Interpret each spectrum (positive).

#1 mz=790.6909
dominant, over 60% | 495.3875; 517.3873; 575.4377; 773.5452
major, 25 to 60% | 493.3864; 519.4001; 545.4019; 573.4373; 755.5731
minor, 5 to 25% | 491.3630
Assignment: Tentative composition C49H92NO6+. Some main peaks are unassigned, so the spectrum may be mixed. Observed at 1568 s.

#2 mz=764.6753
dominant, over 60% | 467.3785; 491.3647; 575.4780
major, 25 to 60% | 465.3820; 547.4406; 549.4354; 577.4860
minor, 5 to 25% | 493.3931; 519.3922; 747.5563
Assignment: Ion formula C47H90NO6+; adduct and structure open. This scan alone may not settle the call. Some main peaks are unassigned, so the spectrum may be mixed. Observed at 1563 s.

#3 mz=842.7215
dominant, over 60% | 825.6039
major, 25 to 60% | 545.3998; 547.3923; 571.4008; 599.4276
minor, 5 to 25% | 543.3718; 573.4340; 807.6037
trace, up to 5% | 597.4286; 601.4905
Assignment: Ion formula C53H96NO6+; adduct and structure open. This scan alone may not settle the call. Some main peaks are unassigned, so the spectrum may be mixed. Observed at 1568 s.

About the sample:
Source: Homo sapiens
Instrument: LTQ Velos ETD
This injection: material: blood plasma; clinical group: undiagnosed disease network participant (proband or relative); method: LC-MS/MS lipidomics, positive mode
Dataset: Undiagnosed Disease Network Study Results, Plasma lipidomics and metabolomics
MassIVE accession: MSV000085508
